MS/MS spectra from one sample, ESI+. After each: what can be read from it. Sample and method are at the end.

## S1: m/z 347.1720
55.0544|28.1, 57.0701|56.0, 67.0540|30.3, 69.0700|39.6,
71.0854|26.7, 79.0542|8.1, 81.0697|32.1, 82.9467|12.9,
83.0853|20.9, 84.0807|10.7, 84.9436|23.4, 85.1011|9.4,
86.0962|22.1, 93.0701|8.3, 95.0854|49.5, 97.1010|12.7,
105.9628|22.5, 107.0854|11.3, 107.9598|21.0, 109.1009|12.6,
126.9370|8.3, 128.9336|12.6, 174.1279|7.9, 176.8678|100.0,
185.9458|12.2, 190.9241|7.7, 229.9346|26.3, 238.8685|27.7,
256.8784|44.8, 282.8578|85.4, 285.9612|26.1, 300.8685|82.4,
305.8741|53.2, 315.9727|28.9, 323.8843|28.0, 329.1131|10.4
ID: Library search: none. No formula scored well. By mass alone: 174.1279 C12H16N+, 109.1009 C8H13+, 107.0854 C8H11+, 97.1010 C7H13+, 95.0854 C7H11+, 93.0701 C7H9+, 86.0962 C5H12N+, 85.1011 C6H13+, 84.0807 C5H10N+, 83.0853 C6H11+, 81.0697 C6H9+, 79.0542 C6H7+, 71.0854 C5H11+, 69.0700 C5H9+, 67.0540 C5H7+, 57.0701 C4H9+, 55.0544 C4H7+. Observed at 5.7 min.

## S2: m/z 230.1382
55.0544|13.0 <C4H7+>, 57.0701|12.9 <C4H9+>, 67.0543|12.9 <C5H7+>, 69.0698|7.0 <C5H9+>,
70.0651|6.8 <C4H8N+>, 72.0808|21.6 <C4H10N+>, 81.0333|11.8 <C5H5O+>, 81.0697|11.7 <C6H9+>,
84.0806|5.9 <C5H10N+>, 85.0280|6.7 <C4H5O2+>, 86.0600|5.5 <C4H8NO+>, 86.0962|38.0 <C5H12N+>,
91.0541|14.5 <C7H7+>, 98.0962|43.0 <C6H12N+>, 105.0696|28.0 <C8H9+>, 110.0599|12.4 <C6H8NO+>,
110.1042|6.1, 121.0645|15.1 <C8H9O+>, 128.0704|6.4 <C6H10NO2+>, 142.0862|20.0 <C7H12NO2+ (C4H8O2 lost)>,
152.0712|5.5 <C8H10NO2+ (C3H10O2 lost)>, 156.0808|15.0, 161.0186|20.7, 184.1122|6.3,
184.1328|12.0 <C10H18NO2+ (CH2O2 lost)>, 189.0132|21.5, 193.9304|6.4, 200.0105|6.3,
206.8904|10.3, 206.9364|5.4, 206.9630|12.2, 207.0239|52.7,
212.1074|15.0, 212.1265|7.6, 212.1640|24.4, 230.1388|100.0 <C11H20NO4+ precursor>
ID: C11H20NO4+; most likely C11H19NO4 as [M+H]+. No structure assigned. Observed at 6.9 min.

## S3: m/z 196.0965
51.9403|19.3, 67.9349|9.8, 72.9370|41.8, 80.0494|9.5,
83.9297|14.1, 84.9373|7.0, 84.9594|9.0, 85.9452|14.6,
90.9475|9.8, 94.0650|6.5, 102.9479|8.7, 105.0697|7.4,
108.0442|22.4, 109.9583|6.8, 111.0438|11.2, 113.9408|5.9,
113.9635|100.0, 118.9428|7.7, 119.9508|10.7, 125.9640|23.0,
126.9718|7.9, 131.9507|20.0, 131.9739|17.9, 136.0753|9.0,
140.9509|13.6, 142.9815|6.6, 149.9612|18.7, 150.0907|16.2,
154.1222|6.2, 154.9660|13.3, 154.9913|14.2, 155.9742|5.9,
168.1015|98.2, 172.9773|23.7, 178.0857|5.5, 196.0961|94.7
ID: Tentative composition C10H14NO3+. Some main peaks are unassigned, so the spectrum may be mixed. Observed at 6.1 min.

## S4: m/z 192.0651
55.9346|6.1, 72.9370|6.2, 90.9475|9.4, 123.9642|3.3,
128.0493|3.5, 132.9581|9.6, 133.9659|16.0, 146.0275|5.7,
146.0597|100.0 <C9H8NO+ (CH2O2 lost)>, 150.0908|3.4, 151.9764|11.8, 160.9530|5.4,
161.9608|3.8, 168.9772|3.4, 174.0545|5.4 <C10H8NO2+ (H2O lost)>, 192.0645|9.4 <C10H10NO3+ precursor>
ID: [M+H]+ of C10H9NO3; a weak lead is 5-hydroxyindole-3-acetic acid, O=C(O)Cc1c[nH]c2ccc(O)cc12 or something close to it. Observed at 6.9 min.
Possible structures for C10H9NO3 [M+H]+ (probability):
  5-hydroxyindole-3-acetic acid, O=C(O)Cc1c[nH]c2ccc(O)cc12 0.18
  (2-oxo-2,3-dihydro-1H-indol-3-yl)acetic acid, O=C(O)CC1C(O)=Nc2ccccc21 0.07
  other 0.75

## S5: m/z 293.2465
55.0545|12.7 <C4H7+>, 57.0700|6.4 <C4H9+>, 67.0543|84.1 <C5H7+>, 69.0698|15.3 <C5H9+>,
70.0748|5.9, 79.0541|16.6 <C6H7+>, 81.0698|100.0 <C6H9+>, 83.0854|11.7 <C6H11+>,
91.0540|10.9 <C7H7+>, 93.0698|18.8 <C7H9+>, 95.0489|9.4 <C6H7O+>, 95.0854|83.1 <C7H11+>,
105.0697|9.3 <C8H9+>, 107.0854|12.2 <C8H11+>, 109.1010|31.2 <C8H13+>, 119.0855|7.9 <C9H11+>,
121.1007|11.0 <C9H13+>, 123.1165|16.2 <C9H15+>, 123.9546|7.4, 131.0853|5.9 <C10H11+>,
133.1009|8.0 <C10H13+>, 135.1168|6.6 <C10H15+>, 137.1322|9.5 <C10H17+>, 145.1011|6.9 <C11H13+>,
149.1321|9.7 <C11H17+>, 151.1118|11.0 <C10H15O+>, 159.1168|5.1 <C12H15+>, 173.1325|6.8,
177.1275|5.2 <C12H17O+>, 228.8596|4.9, 243.2103|7.5 <C18H27+ (CH6O2 lost)>, 251.8752|11.9,
261.2213|7.8 <C18H29O+ (CH4O lost)>, 269.8859|5.6, 275.1983|10.7, 293.2472|24.7 <C19H33O2+ precursor>
ID: A weak lead: FA 18:3 methyl ester, C19H32O2, [M+H]+. Observed at 5.8 min.

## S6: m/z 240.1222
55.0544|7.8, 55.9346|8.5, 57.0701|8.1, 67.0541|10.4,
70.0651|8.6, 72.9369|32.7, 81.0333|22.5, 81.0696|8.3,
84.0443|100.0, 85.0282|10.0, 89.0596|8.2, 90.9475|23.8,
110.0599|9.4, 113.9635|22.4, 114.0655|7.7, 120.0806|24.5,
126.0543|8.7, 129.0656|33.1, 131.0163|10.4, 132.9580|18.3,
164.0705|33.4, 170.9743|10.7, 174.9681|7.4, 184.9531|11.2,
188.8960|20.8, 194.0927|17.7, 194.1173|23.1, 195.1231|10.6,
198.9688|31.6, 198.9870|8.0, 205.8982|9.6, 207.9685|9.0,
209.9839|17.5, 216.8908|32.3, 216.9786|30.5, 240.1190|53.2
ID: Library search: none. No formula scored well. Mass differences fit CH2O2 to 194.1173. By mass alone: 120.0806 C8H10N+, 110.0599 C6H8NO+, 89.0596 C4H9O2+, 85.0282 C4H5O2+, 84.0443 C4H6NO+, 81.0696 C6H9+, 81.0333 C5H5O+, 70.0651 C4H8N+, 67.0541 C5H7+, 57.0701 C4H9+, 55.0544 C4H7+. Observed at 6.3 min.

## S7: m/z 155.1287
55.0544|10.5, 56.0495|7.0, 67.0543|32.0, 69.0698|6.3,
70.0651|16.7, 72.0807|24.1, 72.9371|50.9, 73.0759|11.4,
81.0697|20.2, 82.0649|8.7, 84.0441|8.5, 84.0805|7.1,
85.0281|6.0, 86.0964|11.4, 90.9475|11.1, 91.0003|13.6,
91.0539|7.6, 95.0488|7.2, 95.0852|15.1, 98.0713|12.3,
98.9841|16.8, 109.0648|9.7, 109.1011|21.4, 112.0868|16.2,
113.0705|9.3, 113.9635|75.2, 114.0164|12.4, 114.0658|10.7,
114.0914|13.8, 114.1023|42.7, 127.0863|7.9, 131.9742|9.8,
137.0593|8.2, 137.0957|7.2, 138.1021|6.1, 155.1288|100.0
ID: Ion formula C7H15N4+; adduct and structure open. Observed at 5.6 min.

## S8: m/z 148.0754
55.0180|0.7, 64.9273|1.1, 72.9370|2.4, 78.9494|0.7,
78.9969|0.9, 84.0443|6.8 <C4H6NO+ (C5H4 lost)>, 88.0396|0.8, 92.0492|1.0 <C6H6N+ (C3H4O lost)>,
94.0649|2.6 <C6H8N+ (C3H2O lost)>, 95.0490|0.8, 97.0073|2.5, 102.0548|2.8,
103.0543|4.4 <C8H7+ (CH3NO lost)>, 105.0698|6.4 <C8H9+ (HNCO lost)>, 106.0649|20.7 <C7H8N+ (C2H2O lost)>, 113.9638|4.4,
114.9705|1.0, 118.0655|0.8, 120.0235|1.2, 120.0445|4.7 <C7H6NO+ (C2H4 lost)>,
120.0806|10.8 <C8H10N+ (CO lost)>, 123.9638|1.2, 124.9669|0.9, 130.0079|1.3,
130.0649|12.2 <C9H8N+ (H2O lost)>, 130.0859|1.0, 130.9663|0.7, 131.0491|0.8,
133.0521|2.9 <C8H7NO+•>, 138.0338|6.0, 148.0755|100.0 <C9H10NO+ precursor>
ID: [M+H]+ of C9H9NO; a weak lead is O=C1CCc2ccccc2N1 or something close to it. Likely class: Quinolines and derivatives. Observed at 6.5 min.
Possible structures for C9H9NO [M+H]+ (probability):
  O=C1CCc2ccccc2N1 0.39
  other 0.61

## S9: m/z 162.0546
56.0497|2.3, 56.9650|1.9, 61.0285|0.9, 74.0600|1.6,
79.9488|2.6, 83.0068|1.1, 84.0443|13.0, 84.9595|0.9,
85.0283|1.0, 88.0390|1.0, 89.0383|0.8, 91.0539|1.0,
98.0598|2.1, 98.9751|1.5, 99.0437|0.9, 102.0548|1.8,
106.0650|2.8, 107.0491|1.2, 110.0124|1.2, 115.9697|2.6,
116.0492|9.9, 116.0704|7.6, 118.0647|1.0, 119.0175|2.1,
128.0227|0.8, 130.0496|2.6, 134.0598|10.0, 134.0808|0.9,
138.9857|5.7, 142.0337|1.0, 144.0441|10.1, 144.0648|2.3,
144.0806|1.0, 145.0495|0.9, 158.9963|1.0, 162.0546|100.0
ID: C9H8NO2+; most likely C9H7NO2 as [M+H]+. No structure assigned. Observed at 6.1 min.

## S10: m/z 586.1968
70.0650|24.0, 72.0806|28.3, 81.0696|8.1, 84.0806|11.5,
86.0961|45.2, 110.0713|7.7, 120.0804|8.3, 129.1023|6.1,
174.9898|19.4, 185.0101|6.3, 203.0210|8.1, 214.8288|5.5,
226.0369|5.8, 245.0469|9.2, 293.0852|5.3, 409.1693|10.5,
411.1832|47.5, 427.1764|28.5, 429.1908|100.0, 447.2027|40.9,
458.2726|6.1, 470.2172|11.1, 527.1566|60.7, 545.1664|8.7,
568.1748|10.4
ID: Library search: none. No formula scored well. By mass alone: 129.1023 C6H13N2O+, 120.0804 C8H10N+, 86.0961 C5H12N+, 84.0806 C5H10N+, 81.0696 C6H9+, 72.0806 C4H10N+, 70.0650 C4H8N+. Observed at 5.8 min.

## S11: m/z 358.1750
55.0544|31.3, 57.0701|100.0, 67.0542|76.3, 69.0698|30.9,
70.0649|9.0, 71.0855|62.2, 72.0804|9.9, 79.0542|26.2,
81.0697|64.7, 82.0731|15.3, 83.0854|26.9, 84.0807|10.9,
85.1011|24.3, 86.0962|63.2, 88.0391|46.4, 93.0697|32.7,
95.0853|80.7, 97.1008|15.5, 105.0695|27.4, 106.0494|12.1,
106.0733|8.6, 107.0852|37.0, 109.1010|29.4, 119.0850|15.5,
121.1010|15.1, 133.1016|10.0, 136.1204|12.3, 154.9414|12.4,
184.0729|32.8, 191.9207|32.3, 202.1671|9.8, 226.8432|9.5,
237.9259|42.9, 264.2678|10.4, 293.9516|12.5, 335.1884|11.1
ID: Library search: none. Ranked ion formulas (unconfirmed): C19H24N3O4+ (91% of fragment height). The first would be C19H23N3O4 as [M+H]+. Under C19H24N3O4+: peaks explained: 133.1016 C10H13+, 121.1010 C9H13+, 119.0850 C9H11+, 109.1010 C8H13+, 107.0852 C8H11+, 106.0494 C3H8NO3+, 105.0695 C8H9+, 97.1008 C7H13+, 95.0853 C7H11+, 93.0697 C7H9+, 88.0391 C3H6NO2+, 86.0962 C5H12N+, 85.1011 C6H13+, 84.0807 C5H10N+, 83.0854 C6H11+, 81.0697 C6H9+, 79.0542 C6H7+, 72.0804 C4H10N+, 71.0855 C5H11+, 70.0649 C4H8N+, 69.0698 C5H9+, 67.0542 C5H7+, 57.0701 C4H9+, 55.0544 C4H7+. Observed at 5.7 min.

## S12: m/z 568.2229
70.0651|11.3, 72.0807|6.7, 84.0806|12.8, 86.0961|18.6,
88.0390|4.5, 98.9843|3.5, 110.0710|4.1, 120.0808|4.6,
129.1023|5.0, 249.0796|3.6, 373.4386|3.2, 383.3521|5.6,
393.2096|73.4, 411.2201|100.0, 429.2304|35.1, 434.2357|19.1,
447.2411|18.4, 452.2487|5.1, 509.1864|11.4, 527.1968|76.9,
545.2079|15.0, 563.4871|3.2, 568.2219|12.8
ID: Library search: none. No formula scored well. By mass alone: 129.1023 C6H13N2O+, 86.0961 C5H12N+, 84.0806 C5H10N+, 72.0807 C4H10N+, 70.0651 C4H8N+. Observed at 5.9 min.

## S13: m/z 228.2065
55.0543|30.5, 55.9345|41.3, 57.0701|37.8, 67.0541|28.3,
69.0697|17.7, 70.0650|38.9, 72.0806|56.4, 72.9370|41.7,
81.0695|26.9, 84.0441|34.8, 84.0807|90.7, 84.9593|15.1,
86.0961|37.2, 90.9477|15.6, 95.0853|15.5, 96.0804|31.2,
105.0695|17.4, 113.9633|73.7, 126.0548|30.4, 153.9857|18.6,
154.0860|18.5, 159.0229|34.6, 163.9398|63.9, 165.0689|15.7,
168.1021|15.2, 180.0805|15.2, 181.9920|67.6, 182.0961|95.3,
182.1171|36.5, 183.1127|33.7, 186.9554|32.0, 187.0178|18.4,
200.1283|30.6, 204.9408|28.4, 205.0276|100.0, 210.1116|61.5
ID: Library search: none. No formula scored well. By mass alone: 96.0804 C6H10N+, 95.0853 C7H11+, 86.0961 C5H12N+, 84.0807 C5H10N+, 84.0441 C4H6NO+, 81.0695 C6H9+, 72.0806 C4H10N+, 70.0650 C4H8N+, 69.0697 C5H9+, 67.0541 C5H7+, 57.0701 C4H9+, 55.0543 C4H7+. Observed at 7.0 min.

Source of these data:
Organism: Mus musculus
MS platform: Q Exactive
Preparation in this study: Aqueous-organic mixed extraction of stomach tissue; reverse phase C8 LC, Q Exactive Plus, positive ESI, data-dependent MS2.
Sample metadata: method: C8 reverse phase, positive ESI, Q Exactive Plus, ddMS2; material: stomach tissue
Study: Mice GIMap Stomach Positive
